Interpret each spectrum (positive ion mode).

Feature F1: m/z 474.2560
86.097  999 = C5H12N+; 72.081  732 = C4H10N+;
70.066  315 = C4H8N+; 129.103  220;
201.087  191 = C8H13N2O4+; 229.118  150 = C10H17N2O4+;
200.139  148 = C9H18N3O2+; 84.081  136 = C5H10N+;
228.135  119 = C10H18N3O3+; 84.045  114 = C4H6NO+;
102.055  108 = C4H8NO2+; 215.103  106 = C9H15N2O4+;
147.077  105 = C5H11N2O3+; 183.113  101 = C9H15N2O2+
Result: C20H36N5O8+; most likely C20H35N5O8 as [M+H]+. No structure assigned. Estimated probability 0.75. Observed at 78 s.

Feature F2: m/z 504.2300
86.097  999 = C5H12N+; 72.081  304 = C4H10N+;
70.066  278 = C4H8N+; 244.093  275 = C9H14N3O5+;
187.072  209 = C7H11N2O4+; 84.045  186 = C4H6NO+;
143.118  162 = C7H15N2O+; 84.081  155 = C5H10N+;
102.055  153 = C4H8NO2+; 129.103  152;
159.077  146 = C6H11N2O3+; 201.124  133 = C9H17N2O3+;
185.166  110 = C10H21N2O+; 101.071  92 = C4H9N2O+
Result: Tentative composition C20H34N5O10+. Estimated probability 0.75. Observed at 70 s.

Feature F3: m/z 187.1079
70.066  999 = C4H8N+; 146.060  864;
102.055  162 = C4H8NO2+ (loss of C4H7NO); 118.065  156;
144.081  155; 187.108  149 = C8H15N2O3+ precursor;
141.066  127 = C6H9N2O2+ (loss of C2H6O); 72.081  124 = C4H10N+;
84.045  95 = C4H6NO+; 170.060  94;
164.986  53; 124.040  50 = C6H6NO2+ (loss of C2H9NO);
86.097  44 = C5H12N+; 96.045  39
Result: [M+H]+ of C8H14N2O3; a weak lead is H-pro-ala-oh, CC(NC(=O)C1CCCN1)C(=O)O or something close to it. Estimated probability 0.62. Observed at 77 s.
Chance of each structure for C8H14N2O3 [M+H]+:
  0.62 H-pro-ala-oh, CC(NC(=O)C1CCCN1)C(=O)O
  0.38 none of these

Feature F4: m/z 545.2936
70.065  999 = C4H8N+; 86.097  846 = C5H12N+;
72.081  368 = C4H10N+; 129.102  138;
147.077  134 = C5H11N2O3+; 84.081  108 = C5H10N+;
84.045  107 = C4H6NO+; 143.118  90 = C7H15N2O+;
127.087  89 = C6H11N2O+; 130.050  86 = C5H8NO3+;
215.139  85 = C10H19N2O3+; 300.155  83 = C13H22N3O5+;
155.082  82 = C7H11N2O2+; 495.981  82
Result: C23H41N6O9+; most likely C23H40N6O9 as [M+H]+. No structure assigned. A better scan would help confirm this. Estimated probability 0.81. Observed at 71 s.

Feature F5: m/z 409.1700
120.081  999 = C8H10N+; 166.087  575 = C9H12NO2+;
84.045  426 = C4H6NO+; 86.097  269 = C5H12N+;
72.081  263 = C4H10N+; 181.061  260 = C8H9N2O3+;
226.083  235 = C9H12N3O4+; 70.066  233 = C4H8N+;
136.076  210 = C8H10NO+; 83.061  196 = C4H7N2+;
198.087  172 = C8H12N3O3+; 391.159  148;
129.102  145; 244.093  141 = C9H14N3O5+
Result: [M+H]+ of C18H24N4O7; a weak lead is Gln-Asp-Phe, NC(=O)CCC(N)C(=O)NC(CC(=O)O)C(=O)NC(Cc1ccccc1)C(=O)O or something close to it. Estimated probability 0.68. Observed at 64 s.
Chance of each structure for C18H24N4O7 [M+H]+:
  0.68 Gln-Asp-Phe, NC(=O)CCC(N)C(=O)NC(CC(=O)O)C(=O)NC(Cc1ccccc1)C(=O)O
  0.32 none of these

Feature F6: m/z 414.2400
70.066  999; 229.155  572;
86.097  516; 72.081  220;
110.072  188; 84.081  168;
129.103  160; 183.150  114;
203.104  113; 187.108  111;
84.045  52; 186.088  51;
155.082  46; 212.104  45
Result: Low-mass fragments fit 110.072 C5H8N3+, 86.097 C5H12N+, 84.081 C5H10N+, 84.045 C4H6NO+, 72.081 C4H10N+, 70.066 C4H8N+. Often a marker: 110.072 (histidine immonium), 86.097 (leucine or isoleucine immonium), 84.081 (lysine or pipecolate immonium); isomers are possible. Formula candidates: C23H32N3O4+ 0.13. Observed at 72 s.

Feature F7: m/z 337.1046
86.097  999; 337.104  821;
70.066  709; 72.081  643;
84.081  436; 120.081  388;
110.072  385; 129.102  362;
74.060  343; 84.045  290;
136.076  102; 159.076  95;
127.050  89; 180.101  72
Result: Low-mass fragments fit 159.076 C6H11N2O3+, 136.076 C8H10NO+, 127.050 C5H7N2O2+, 120.081 C8H10N+, 110.072 C5H8N3+, 86.097 C5H12N+, 84.081 C5H10N+, 84.045 C4H6NO+, 74.060 C3H8NO+, 72.081 C4H10N+, 70.066 C4H8N+. Often a marker: 120.081 (phenylalanine immonium), 110.072 (histidine immonium), 86.097 (leucine or isoleucine immonium); isomers are possible. Formula candidates: C16H13N6O3+ 0.45. Observed at 75 s.

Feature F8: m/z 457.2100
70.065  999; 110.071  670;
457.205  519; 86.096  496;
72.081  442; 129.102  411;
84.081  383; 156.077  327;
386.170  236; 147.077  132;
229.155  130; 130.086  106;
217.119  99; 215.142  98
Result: Low-mass fragments fit 147.077 C5H11N2O3+, 130.086 C6H12NO2+, 110.071 C5H8N3+, 86.096 C5H12N+, 84.081 C5H10N+, 72.081 C4H10N+, 70.065 C4H8N+. Often a marker: 110.071 (histidine immonium), 86.096 (leucine or isoleucine immonium), 84.081 (lysine or pipecolate immonium); isomers are possible. Observed at 78 s.

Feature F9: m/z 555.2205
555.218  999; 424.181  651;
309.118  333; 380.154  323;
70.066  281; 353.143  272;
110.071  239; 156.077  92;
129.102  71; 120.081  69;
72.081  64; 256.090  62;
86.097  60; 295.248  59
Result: Low-mass fragments fit 156.077 C6H10N3O2+, 120.081 C8H10N+, 110.071 C5H8N3+, 86.097 C5H12N+, 72.081 C4H10N+, 70.066 C4H8N+. Often a marker: 110.071 (histidine immonium), 70.066 (proline immonium); isomers are possible. Formula candidates: C26H31N6O8+ 0.09. Observed at 64 s.

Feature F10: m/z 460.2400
72.081  999 = C4H10N+; 86.097  588 = C5H12N+;
70.066  304 = C4H8N+; 214.119  189 = C9H16N3O3+;
245.114  174 = C10H17N2O5+; 129.103  140;
102.055  120 = C4H8NO2+; 201.124  116 = C9H17N2O3+;
230.077  114 = C8H12N3O5+; 84.081  112 = C5H10N+;
147.076  105 = C5H11N2O3+; 197.093  101 = C9H13N2O3+;
329.145  95 = C13H21N4O6+; 132.102  92 = C6H14NO2+
Result: C19H34N5O8+; most likely C19H33N5O8 as [M+H]+. No structure assigned. Estimated probability 0.86. Observed at 78 s.

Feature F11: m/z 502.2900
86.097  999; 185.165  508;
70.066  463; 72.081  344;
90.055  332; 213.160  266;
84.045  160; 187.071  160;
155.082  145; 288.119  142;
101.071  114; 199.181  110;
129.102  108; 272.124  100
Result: Low-mass fragments fit 155.082 C7H11N2O2+, 101.071 C4H9N2O+, 90.055 C3H8NO2+, 86.097 C5H12N+, 84.045 C4H6NO+, 72.081 C4H10N+, 70.066 C4H8N+. Often a marker: 86.097 (leucine or isoleucine immonium), 84.045 (glutamate or glutamine fragment), 70.066 (proline immonium); isomers are possible. Observed at 69 s.

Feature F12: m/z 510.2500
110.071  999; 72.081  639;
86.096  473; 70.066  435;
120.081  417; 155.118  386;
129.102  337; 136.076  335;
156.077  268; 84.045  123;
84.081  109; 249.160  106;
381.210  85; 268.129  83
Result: Low-mass fragments fit 156.077 C6H10N3O2+, 155.118 C8H15N2O+, 120.081 C8H10N+, 110.071 C5H8N3+, 86.096 C5H12N+, 84.081 C5H10N+, 84.045 C4H6NO+, 72.081 C4H10N+, 70.066 C4H8N+. Often a marker: 120.081 (phenylalanine immonium), 110.071 (histidine immonium), 86.096 (leucine or isoleucine immonium); isomers are possible. Observed at 68 s.

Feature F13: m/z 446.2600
86.097  999 = C5H12N+; 72.081  481 = C4H10N+;
147.077  454 = C5H11N2O3+; 70.066  309 = C4H8N+;
201.123  217 = C9H17N2O3+; 159.113  211 = C7H15N2O2+;
130.050  210 = C5H8NO3+; 260.160  204 = C11H22N3O4+;
173.129  171 = C8H17N2O2+; 129.102  150;
84.045  148 = C4H6NO+; 187.072  143 = C7H11N2O4+;
102.055  139 = C4H8NO2+; 243.134  135 = C11H19N2O4+
Result: C19H36N5O7+; most likely C19H35N5O7 as [M+H]+. No structure assigned. A better scan would help confirm this. Estimated probability 0.85. Observed at 69 s.
Chance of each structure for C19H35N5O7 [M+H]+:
  0.08 CC(C)CC(NC(=O)C(CO)NC(=O)C(CCC(N)=O)NC(=O)C(N)C(C)C)C(=O)O (in silico)
  0.04 CCC(C)C(NC(=O)C(CO)NC(=O)C(CCC(N)=O)NC(=O)C(N)C(C)C)C(=O)O (in silico)
  0.88 none of these

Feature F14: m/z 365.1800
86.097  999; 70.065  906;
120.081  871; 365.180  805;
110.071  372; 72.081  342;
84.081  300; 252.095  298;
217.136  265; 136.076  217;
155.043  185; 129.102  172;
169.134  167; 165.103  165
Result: Low-mass fragments fit 169.134 C9H17N2O+, 165.103 C9H13N2O+, 136.076 C8H10NO+, 120.081 C8H10N+, 110.071 C5H8N3+, 86.097 C5H12N+, 84.081 C5H10N+, 72.081 C4H10N+, 70.065 C4H8N+. Often a marker: 136.076 (tyrosine immonium), 120.081 (phenylalanine immonium), 110.071 (histidine immonium); isomers are possible. Observed at 66 s.

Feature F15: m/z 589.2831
129.066  999 = C5H9N2O2+; 86.097  636 = C5H12N+;
101.071  565 = C4H9N2O+; 258.109  499 = C10H16N3O5+;
102.055  476 = C4H8NO2+; 329.146  362;
201.087  353 = C8H13N2O4+; 157.134  210 = C8H17N2O+;
148.061  188 = C5H10NO4+; 261.144  167 = C11H21N2O5+;
442.230  161; 197.130  138 = C10H17N2O2+;
173.092  137 = C7H13N2O3+; 185.129  123 = C9H17N2O2+
Result: C24H41N6O11+; most likely C24H40N6O11 as [M+H]+. No structure assigned. Class: Carboxylic acids and derivatives. Estimated probability 0.90. Observed at 77 s.

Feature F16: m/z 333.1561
86.097  999 = C5H12N+; 187.087  476 = C11H11N2O+;
70.066  456 = C4H8N+; 99.055  456 = C4H7N2O+;
199.181  260; 132.081  249 = C9H10N+;
84.081  237 = C5H10N+; 230.129  211 = C13H16N3O+;
72.081  203 = C4H10N+; 120.081  183 = C8H10N+;
129.102  175; 159.092  142 = C10H11N2+;
258.124  140 = C14H16N3O2+ (loss of C2H5NO2); 173.093  130 = C7H13N2O3+
Result: Likely CC(N)C(=O)NC(Cc1c[nH]c2ccccc12)C(=O)NCC(=O)O or a close isomer (C16H20N4O4, [M+H]+). Class: Polypeptides. Estimated probability 0.74. Observed at 75 s.
Chance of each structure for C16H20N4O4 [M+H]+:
  0.74 CC(N)C(=O)NC(Cc1c[nH]c2ccccc12)C(=O)NCC(=O)O
  0.26 none of these

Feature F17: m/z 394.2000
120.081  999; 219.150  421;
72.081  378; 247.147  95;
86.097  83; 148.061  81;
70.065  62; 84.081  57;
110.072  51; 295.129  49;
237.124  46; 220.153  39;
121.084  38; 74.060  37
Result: Low-mass fragments fit 148.061 C5H10NO4+, 120.081 C8H10N+, 110.072 C5H8N3+, 86.097 C5H12N+, 84.081 C5H10N+, 72.081 C4H10N+, 70.065 C4H8N+. Often a marker: 120.081 (phenylalanine immonium); isomers are possible. Observed at 76 s.

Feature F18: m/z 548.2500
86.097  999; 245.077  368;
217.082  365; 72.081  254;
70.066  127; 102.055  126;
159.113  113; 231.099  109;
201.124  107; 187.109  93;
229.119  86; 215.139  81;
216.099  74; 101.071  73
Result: Low-mass fragments fit 159.113 C7H15N2O2+, 102.055 C4H8NO2+, 101.071 C4H9N2O+, 86.097 C5H12N+, 72.081 C4H10N+, 70.066 C4H8N+. Often a marker: 86.097 (leucine or isoleucine immonium); isomers are possible. Observed at 71 s.

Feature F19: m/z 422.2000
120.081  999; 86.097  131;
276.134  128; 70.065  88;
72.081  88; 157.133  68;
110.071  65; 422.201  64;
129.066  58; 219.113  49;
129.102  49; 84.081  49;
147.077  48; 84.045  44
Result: Low-mass fragments fit 129.066 C5H9N2O2+, 120.081 C8H10N+, 110.071 C5H8N3+, 86.097 C5H12N+, 72.081 C4H10N+, 70.065 C4H8N+. Often a marker: 120.081 (phenylalanine immonium); isomers are possible. Observed at 67 s.

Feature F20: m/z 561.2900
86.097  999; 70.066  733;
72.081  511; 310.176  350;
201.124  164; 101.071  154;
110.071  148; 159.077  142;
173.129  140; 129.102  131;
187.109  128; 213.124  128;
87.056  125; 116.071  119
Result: Low-mass fragments fit 173.129 C8H17N2O2+, 116.071 C5H10NO2+, 110.071 C5H8N3+, 101.071 C4H9N2O+, 87.056 C3H7N2O+, 86.097 C5H12N+, 72.081 C4H10N+, 70.066 C4H8N+. Often a marker: 86.097 (leucine or isoleucine immonium), 70.066 (proline immonium); isomers are possible. Observed at 74 s.

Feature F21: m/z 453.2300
120.081  999 = C8H10N+; 86.097  320 = C5H12N+;
110.072  310 = C5H8N3+; 70.066  236 = C4H8N+;
72.081  233 = C4H10N+; 136.077  205 = C8H10NO+;
74.061  158 = C3H8NO+; 219.150  80 = C13H19N2O+;
84.045  77 = C4H6NO+; 324.190  72 = C14H27N3NaO4+;
156.077  48 = C6H10N3O2+; 101.071  46 = C4H9N2O+;
435.221  45 = C19H32N4NaO6+ (loss of H2O); 166.088  45
Result: Tentative composition C19H34N4NaO7+. Another ion of the same compound would help confirm this. Estimated probability 0.64. Observed at 74 s.

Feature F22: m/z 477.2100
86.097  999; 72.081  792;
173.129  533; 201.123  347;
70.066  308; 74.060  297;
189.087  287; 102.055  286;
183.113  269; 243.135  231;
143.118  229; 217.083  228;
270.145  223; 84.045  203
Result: Low-mass fragments fit 173.129 C8H17N2O2+, 143.118 C7H15N2O+, 102.055 C4H8NO2+, 86.097 C5H12N+, 84.045 C4H6NO+, 74.060 C3H8NO+, 72.081 C4H10N+, 70.066 C4H8N+. Often a marker: 86.097 (leucine or isoleucine immonium), 84.045 (glutamate or glutamine fragment), 70.066 (proline immonium); isomers are possible. Observed at 65 s.

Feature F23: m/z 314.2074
70.066  999 = C4H8N+; 169.134  579 = C9H17N2O+;
86.097  535 = C5H12N+; 72.081  319 = C4H10N+;
197.129  307 = C10H17N2O2+; 215.140  217 = C10H19N2O3+ (loss of C5H9NO);
84.045  112 = C4H6NO+; 201.124  100 = C9H17N2O3+;
314.206  93 = C15H28N3O4+ precursor; 84.081  83 = C5H10N+;
110.071  78 = C5H8N3+; 129.102  69;
217.155  68 = C10H21N2O3+ (loss of C5H7NO); 291.117  66
Result: [M+H]+ of C15H27N3O4; a weak lead is Pro-Val-Val, CC(C)C(NC(=O)C(NC(=O)C1CCCN1)C(C)C)C(=O)O or something close to it. Estimated probability 0.61. Observed at 71 s.
Chance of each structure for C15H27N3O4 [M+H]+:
  0.61 Pro-Val-Val, CC(C)C(NC(=O)C(NC(=O)C1CCCN1)C(C)C)C(=O)O
  0.39 none of these

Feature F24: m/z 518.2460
86.097  999 = C5H12N+; 72.081  526 = C4H10N+;
102.055  422 = C4H8NO2+; 70.066  367 = C4H8N+;
84.045  289 = C4H6NO+; 302.098  219 = C11H16N3O7+;
129.102  206; 187.109  204 = C8H15N2O3+;
240.099  202 = C10H14N3O4+; 101.071  188 = C4H9N2O+;
243.134  157 = C11H19N2O4+; 201.124  97 = C9H17N2O3+;
241.083  96; 183.113  90 = C9H15N2O2+
Result: C21H36N5O10+; most likely C21H35N5O10 as [M+H]+. No structure assigned. Estimated probability 0.72. Observed at 75 s.

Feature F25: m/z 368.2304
110.071  999 = C5H8N3+; 159.113  558 = C7H15N2O2+;
120.081  440 = C8H10N+; 70.066  359 = C4H8N+;
86.097  337 = C5H12N+; 72.081  319 = C4H10N+;
237.136  257 = C11H17N4O2+; 166.087  243 = C9H12NO2+;
84.081  237 = C5H10N+; 223.156  230 = C11H19N4O+;
157.061  225 = C6H9N2O3+; 156.077  217 = C6H10N3O2+;
251.150  199 = C12H19N4O2+; 136.076  192 = C8H10NO+
Result: C17H30N5O4+; most likely C17H29N5O4 as [M+H]+. No structure assigned. Estimated probability 0.94. Observed at 66 s.
Chance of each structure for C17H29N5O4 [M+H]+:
  0.14 CCC(C)C(NC(=O)C(Cc1cnc[nH]1)NC(=O)C(N)C(C)C)C(=O)O
  0.07 CC(C)CC(NC(=O)C(Cc1cnc[nH]1)NC(=O)C(N)C(C)C)C(=O)O
  0.79 none of these

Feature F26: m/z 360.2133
86.097  999 = C5H12N+; 199.181  292 = C11H23N2O+;
129.102  101; 227.176  95 = C12H23N2O2+;
84.081  77 = C5H10N+; 72.081  76 = C4H10N+;
247.129  65 = C10H19N2O5+; 70.066  50 = C4H8N+
Result: C16H30N3O6+; most likely C16H29N3O6 as [M+H]+. No structure assigned. Estimated probability 1.00. Observed at 69 s.
Chance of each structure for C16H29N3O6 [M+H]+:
  0.11 Ile-Ile-Asp, CCC(C)C(N)C(=O)NC(C(=O)NC(CC(=O)O)C(=O)O)C(C)CC
  0.09 Ile-Leu-Asp, CCC(C)C(N)C(=O)NC(CC(C)C)C(=O)NC(CC(=O)O)C(=O)O
  0.08 Leu-Ile-Asp, CCC(C)C(NC(=O)C(N)CC(C)C)C(=O)NC(CC(=O)O)C(=O)O
  0.06 Leu-Leu-Asp, CC(C)CC(N)C(=O)NC(CC(C)C)C(=O)NC(CC(=O)O)C(=O)O
  0.66 none of these

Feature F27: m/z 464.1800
86.097  999 = C5H12N+; 143.118  774 = C7H15N2O+;
70.066  335 = C4H8N+; 171.114  304 = C8H15N2O2+;
127.051  301 = C5H7N2O2+; 72.081  300 = C4H10N+;
173.056  287 = C6H9N2O4+; 173.129  270 = C8H17N2O2+;
110.071  218 = C5H8N3+; 122.027  101 = C3H8NO2S+;
84.045  101 = C4H6NO+; 145.061  100 = C5H9N2O3+;
101.071  96 = C4H9N2O+; 228.135  75 = C10H18N3O3+
Result: C17H30N5O8S+; most likely C17H29N5O8S as [M+H]+. No structure assigned. Estimated probability 0.89. Observed at 72 s.
Chance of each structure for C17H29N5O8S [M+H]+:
  0.19 CC(C)CC(NC(=O)CN)C(=O)NCC(=O)NC(CC(=O)O)C(=O)NC(CS)C(=O)O (in silico)
  0.81 none of these

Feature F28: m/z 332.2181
86.097  999 = C5H12N+; 199.181  339 = C11H23N2O+;
70.066  324 = C4H8N+; 72.081  263 = C4H10N+;
173.092  207 = C7H13N2O3+; 102.055  123 = C4H8NO2+;
183.150  118 = C10H19N2O+; 187.108  104 = C8H15N2O3+;
227.176  96 = C12H23N2O2+; 201.087  80 = C8H13N2O4+;
215.103  76 = C9H15N2O4+; 84.081  71 = C5H10N+;
155.082  62 = C7H11N2O2+; 132.102  45 = C6H14NO2+
Result: [M+H]+ of C15H29N3O5; a weak lead is Leu-Ile-Ser, CCC(C)C(NC(=O)C(N)CC(C)C)C(=O)NC(CO)C(=O)O or something close to it. Estimated probability 0.51. Observed at 66 s.
Chance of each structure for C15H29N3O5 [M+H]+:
  0.15 Leu-Leu-Ser, CC(C)CC(N)C(=O)NC(CC(C)C)C(=O)NC(CO)C(=O)O
  0.07 Ile-Leu-Ser, CCC(C)C(N)C(=O)NC(CC(C)C)C(=O)NC(CO)C(=O)O
  0.06 Leu-Ile-Ser, CCC(C)C(NC(=O)C(N)CC(C)C)C(=O)NC(CO)C(=O)O
  0.72 none of these

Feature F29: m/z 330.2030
70.066  999 = C4H8N+; 229.155  654 = C11H21N2O3+;
86.097  481 = C5H12N+; 171.113  283 = C8H15N2O2+;
72.081  207 = C4H10N+; 84.081  196 = C5H10N+;
199.108  170 = C9H15N2O3+; 74.060  147 = C3H8NO+;
330.202  124 = C15H28N3O5+ precursor; 129.102  123;
84.045  92 = C4H6NO+; 120.081  87 = C8H10N+;
130.086  74 = C6H12NO2+; 110.072  72 = C5H8N3+
Result: C15H28N3O5+; most likely C15H27N3O5 as [M+H]+. No structure assigned. Class: Carboxylic acids and derivatives. Estimated probability 0.97. Observed at 78 s.
Chance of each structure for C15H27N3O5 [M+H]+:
  0.18 Thr-Ile-Pro, CCC(C)C(NC(=O)C(N)C(C)O)C(=O)N1CCCC1C(=O)O
  0.04 Thr-Pro-Ile, CCC(C)C(NC(=O)C1CCCN1C(=O)C(N)C(C)O)C(=O)O
  0.78 none of these

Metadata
Sample origin: Mus musculus
Mass spectrometer: Q Exactive
Preparation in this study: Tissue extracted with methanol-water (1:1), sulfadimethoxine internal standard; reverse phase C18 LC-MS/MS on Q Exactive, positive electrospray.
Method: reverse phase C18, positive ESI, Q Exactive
Extract: methanol-water (1:1)
Title: ABX 3D Mouse Plates 1-16
